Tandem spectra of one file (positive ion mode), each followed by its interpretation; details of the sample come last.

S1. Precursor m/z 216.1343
70.0659   1322 [C4H8N+] / 112.0761   10000 [C6H10NO+] / 144.0508   828
157.0972   734 [C7H13N2O2+ (C2H5NO lost)] / 170.0300   816 / 175.0013   1473
179.9905   778 / 188.0405   1201 / 198.0011   4805
216.1339   6514 [C9H18N3O3+ precursor]
Call: Ion formula probably C9H18N3O3+. (p = 0.63). Elutes at 3.9 min.

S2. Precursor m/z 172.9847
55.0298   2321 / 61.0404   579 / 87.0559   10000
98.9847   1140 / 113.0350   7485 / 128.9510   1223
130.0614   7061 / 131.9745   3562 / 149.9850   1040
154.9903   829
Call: Precursor loses C2H2O3 to 98.9847. No formula scored well. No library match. Elutes at 3.8 min.

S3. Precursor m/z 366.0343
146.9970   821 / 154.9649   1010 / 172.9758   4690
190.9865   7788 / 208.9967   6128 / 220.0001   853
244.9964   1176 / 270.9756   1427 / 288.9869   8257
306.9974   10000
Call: Likely inorganic or metal-containing ion. (p = 0.80). Elutes at 3.7 min.

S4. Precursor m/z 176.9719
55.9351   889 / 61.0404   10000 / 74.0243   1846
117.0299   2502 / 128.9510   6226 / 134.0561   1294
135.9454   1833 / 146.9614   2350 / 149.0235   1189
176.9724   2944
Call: Likely inorganic or metal-containing ion. (p = 0.80). Elutes at 3.9 min.

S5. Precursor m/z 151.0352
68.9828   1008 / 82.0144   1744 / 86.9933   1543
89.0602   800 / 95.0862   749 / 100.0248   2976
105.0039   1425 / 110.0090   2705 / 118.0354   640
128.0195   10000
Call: Likely magnesium adduct ion: MgC5H7N2O2+. (p = 0.79). Elutes at 3.8 min.

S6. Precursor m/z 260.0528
60.0451   901 [C2H6NO+] / 86.0970   878 [C5H12N+] / 88.0399   10000 [C3H6NO2+]
98.9847   6162 [H4O4P+] / 106.0503   4377 [C3H8NO3+] / 130.0503   746 [C5H8NO3+]
147.0764   1626 / 173.0211   7192 [C3H10O6P+ (C3H5NO2 lost)] / 219.1910   343
242.0418   355
Call: [M+H]+ of C6H14NO8P; best candidate, uncertain: glycero-3-phosphoserine, NC(COP(=O)(O)OCC(O)CO)C(=O)O. Class: Glycerophospholipids. (p = 0.64). Elutes at 3.7 min.
Chance of each structure for C6H14NO8P [M+H]+: glycero-3-phosphoserine, NC(COP(=O)(O)OCC(O)CO)C(=O)O: 64%; NC(COP(=O)(O)OC(CO)CO)C(=O)O: 5%; none of these: 31%

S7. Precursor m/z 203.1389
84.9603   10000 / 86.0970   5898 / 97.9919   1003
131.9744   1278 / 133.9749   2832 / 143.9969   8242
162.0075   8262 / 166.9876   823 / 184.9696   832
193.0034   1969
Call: Ion formula probably C9H19N2O3+. This spectrum alone may not be enough to confirm it. Some main peaks are unassigned, so the spectrum may be mixed. Elutes at 3.9 min.

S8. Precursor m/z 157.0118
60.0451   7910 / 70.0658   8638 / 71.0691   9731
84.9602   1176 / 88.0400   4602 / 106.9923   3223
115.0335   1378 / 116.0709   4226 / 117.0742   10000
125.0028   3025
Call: No formula scored well. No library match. Elutes at 3.8 min.

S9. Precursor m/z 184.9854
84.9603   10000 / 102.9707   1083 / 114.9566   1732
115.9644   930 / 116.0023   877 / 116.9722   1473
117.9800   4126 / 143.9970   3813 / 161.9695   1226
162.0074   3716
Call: Likely inorganic or metal-containing ion. (p = 0.80). Elutes at 3.8 min.

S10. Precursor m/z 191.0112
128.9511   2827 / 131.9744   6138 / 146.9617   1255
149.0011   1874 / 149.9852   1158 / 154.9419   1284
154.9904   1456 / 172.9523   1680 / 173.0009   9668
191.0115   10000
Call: Likely inorganic or metal-containing ion. (p = 0.80). Elutes at 3.8 min.

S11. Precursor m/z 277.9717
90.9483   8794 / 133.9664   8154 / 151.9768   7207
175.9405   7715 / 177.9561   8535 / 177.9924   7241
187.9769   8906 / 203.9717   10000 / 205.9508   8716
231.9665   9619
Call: Likely inorganic or metal-containing ion. (p = 0.80). Elutes at 3.7 min.

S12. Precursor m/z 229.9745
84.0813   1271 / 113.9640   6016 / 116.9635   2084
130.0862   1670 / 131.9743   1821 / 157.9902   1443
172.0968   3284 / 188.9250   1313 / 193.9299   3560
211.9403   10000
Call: Likely inorganic or metal-containing ion. (p = 0.80). Elutes at 3.9 min.

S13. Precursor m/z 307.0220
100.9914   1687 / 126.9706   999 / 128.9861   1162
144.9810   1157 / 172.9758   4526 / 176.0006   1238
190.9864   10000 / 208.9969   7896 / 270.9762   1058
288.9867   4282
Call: Likely metal adduct ion. (p = 0.50). Elutes at 3.7 min.

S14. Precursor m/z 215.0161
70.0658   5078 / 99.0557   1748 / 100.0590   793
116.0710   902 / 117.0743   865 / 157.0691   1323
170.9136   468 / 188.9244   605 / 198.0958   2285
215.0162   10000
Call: No formula scored well. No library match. Elutes at 3.8 min.

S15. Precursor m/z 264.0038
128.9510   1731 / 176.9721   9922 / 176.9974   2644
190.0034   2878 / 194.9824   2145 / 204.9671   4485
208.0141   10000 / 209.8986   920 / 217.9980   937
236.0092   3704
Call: Likely inorganic or metal-containing ion. (p = 0.80). Elutes at 3.9 min.

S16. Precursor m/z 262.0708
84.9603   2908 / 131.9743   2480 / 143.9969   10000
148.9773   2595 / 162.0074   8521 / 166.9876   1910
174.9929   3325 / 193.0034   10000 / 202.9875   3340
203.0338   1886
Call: Likely calcium adduct ion: CaC8H15N4O2Na+. (p = 0.63). Elutes at 3.8 min.

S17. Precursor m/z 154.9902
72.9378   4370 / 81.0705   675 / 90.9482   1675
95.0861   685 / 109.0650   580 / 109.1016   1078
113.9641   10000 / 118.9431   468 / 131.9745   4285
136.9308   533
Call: Likely inorganic or metal-containing ion. (p = 0.80). Elutes at 3.9 min.

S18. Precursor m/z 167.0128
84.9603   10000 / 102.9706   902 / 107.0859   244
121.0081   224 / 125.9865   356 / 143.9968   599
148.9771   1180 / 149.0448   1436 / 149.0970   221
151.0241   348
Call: Likely calcium adduct ion: CaC5H7N2O2+. (p = 0.51). Elutes at 3.9 min.

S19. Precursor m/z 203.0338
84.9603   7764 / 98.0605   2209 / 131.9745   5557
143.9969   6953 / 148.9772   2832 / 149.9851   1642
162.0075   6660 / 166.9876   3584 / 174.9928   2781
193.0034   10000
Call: Likely calcium adduct ion: CaC6H10N3ONa+. (p = 0.76). Elutes at 3.7 min.

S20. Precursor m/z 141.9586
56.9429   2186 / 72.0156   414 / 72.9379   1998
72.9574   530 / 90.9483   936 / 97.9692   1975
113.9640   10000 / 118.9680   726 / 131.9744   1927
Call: Likely inorganic or metal-containing ion. (p = 0.80). Elutes at 3.9 min.

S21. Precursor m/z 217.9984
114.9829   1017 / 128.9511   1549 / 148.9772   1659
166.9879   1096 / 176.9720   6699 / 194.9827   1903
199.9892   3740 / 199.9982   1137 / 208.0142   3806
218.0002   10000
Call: Likely iron adduct ion: FeC5H10N2O4+. (p = 0.88). Elutes at 3.8 min.

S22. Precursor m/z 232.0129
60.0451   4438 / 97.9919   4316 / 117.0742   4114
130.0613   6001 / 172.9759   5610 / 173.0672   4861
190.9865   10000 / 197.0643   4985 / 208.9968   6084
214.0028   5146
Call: Likely calcium adduct ion: CaC6H10NO6+. (p = 0.73). Elutes at 3.7 min.

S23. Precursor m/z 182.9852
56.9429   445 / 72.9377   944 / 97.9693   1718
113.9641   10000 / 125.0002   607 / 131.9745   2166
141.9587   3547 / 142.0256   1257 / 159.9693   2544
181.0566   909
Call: Likely inorganic or metal-containing ion. (p = 0.80). Elutes at 3.9 min.

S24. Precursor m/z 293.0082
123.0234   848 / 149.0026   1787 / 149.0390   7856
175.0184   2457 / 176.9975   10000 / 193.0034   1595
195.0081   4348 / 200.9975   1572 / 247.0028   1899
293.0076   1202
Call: Precursor loses CH2O2 to 247.0028. Formula candidates: C8H11N2O6P2+ (score 0.42, explains 85%). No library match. Elutes at 3.7 min.

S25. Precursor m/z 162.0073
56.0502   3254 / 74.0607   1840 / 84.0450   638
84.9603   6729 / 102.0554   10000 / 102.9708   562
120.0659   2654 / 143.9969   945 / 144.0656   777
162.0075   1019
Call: Likely calcium adduct ion: CaC3H8NO4+. (p = 0.59). Elutes at 3.8 min.

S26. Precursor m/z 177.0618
61.0404   10000 / 74.0243   1851 [C2H4NO2+] / 114.9718   349
117.0298   2129 [C3H5N2O3+ (CH4N2O lost)] / 119.0900   475 / 128.9510   2361
134.0562   823 [C3H8N3O3+ (HNCO lost)] / 135.9454   594 / 146.9614   850
149.0234   537
Call: [M+H]+ of C4H8N4O4; best candidate, uncertain: Allantoic acid, NC(=O)NC(NC(N)=O)C(=O)O. (p = 0.56). Elutes at 3.8 min.
Chance of each structure for C4H8N4O4 [M+H]+: Allantoic acid, NC(=O)NC(NC(N)=O)C(=O)O: 56%; none of these: 44%

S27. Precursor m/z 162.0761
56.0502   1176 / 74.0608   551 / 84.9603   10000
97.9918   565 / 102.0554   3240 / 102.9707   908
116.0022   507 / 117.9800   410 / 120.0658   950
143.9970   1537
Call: Ion C6H12NO4+, likely [M+H]+ of C6H11NO4; structure open. Some main peaks are unassigned, so the spectrum may be mixed. Elutes at 3.9 min.

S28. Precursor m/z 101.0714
55.0549   1896 / 59.0611   4670 [C2H7N2+ (C2H2O lost)] / 60.0451   10000 [C2H6NO+ (C2H3N lost)]
61.0042   421 / 83.0132   1349 / 83.0611   1180 [C4H7N2+ (H2O lost)]
101.0714   1093 [C4H9N2O+ precursor]
Call: Ion formula probably C4H9N2O+. (p = 0.69). Elutes at 3.9 min.

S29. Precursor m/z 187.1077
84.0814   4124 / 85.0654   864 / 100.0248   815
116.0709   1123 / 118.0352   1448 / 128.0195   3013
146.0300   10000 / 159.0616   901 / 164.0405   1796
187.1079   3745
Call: By mass alone: 116.0709 C5H10NO2+, 85.0654 C5H9O+, 84.0814 C5H10N+. No formula scored well. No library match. Elutes at 3.9 min.

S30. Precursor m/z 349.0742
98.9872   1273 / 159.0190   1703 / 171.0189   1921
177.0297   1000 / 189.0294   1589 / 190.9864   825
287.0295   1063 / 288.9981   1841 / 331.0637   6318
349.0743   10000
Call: The ion is C11H18NaO11+. This scan alone may not settle the call. Elutes at 3.8 min.

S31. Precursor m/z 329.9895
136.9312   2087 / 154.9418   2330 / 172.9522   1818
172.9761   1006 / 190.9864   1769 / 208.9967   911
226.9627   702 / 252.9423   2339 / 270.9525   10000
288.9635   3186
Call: Likely inorganic or metal-containing ion. (p = 0.80). Elutes at 3.8 min.

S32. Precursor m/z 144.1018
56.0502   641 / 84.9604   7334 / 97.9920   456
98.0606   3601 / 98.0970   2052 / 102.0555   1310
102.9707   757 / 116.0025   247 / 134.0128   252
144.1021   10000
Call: The ion is C7H14NO2+. Elutes at 3.8 min.

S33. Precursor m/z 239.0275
171.9221   312 / 179.9907   1669 [C5H3NNaO5+ (C2H5NO lost)] / 185.9013   483
195.0742   219 / 198.0013   10000 [C5H5NNaO6+ (C2H3N lost)] / 215.9120   909
215.9365   368 / 216.0119   2908 / 233.9223   283
239.0279   486 [C7H8N2NaO6+ precursor]
Call: Ion formula probably C7H8N2NaO6+. This ion alone may not settle the call. (p = 0.66). Elutes at 3.8 min.

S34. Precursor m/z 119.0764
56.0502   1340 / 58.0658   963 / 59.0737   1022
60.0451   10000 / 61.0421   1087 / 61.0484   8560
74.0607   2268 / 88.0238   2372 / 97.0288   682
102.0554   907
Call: By mass alone: 58.0658 C3H8N+. No formula scored well. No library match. Elutes at 3.8 min.

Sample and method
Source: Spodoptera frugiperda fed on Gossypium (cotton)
MS platform: Q Exactive
Preparation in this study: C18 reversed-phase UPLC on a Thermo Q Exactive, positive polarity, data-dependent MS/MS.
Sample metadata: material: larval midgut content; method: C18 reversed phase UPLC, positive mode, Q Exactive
Project: Massive Cotton pos gutcontent faeces
Repository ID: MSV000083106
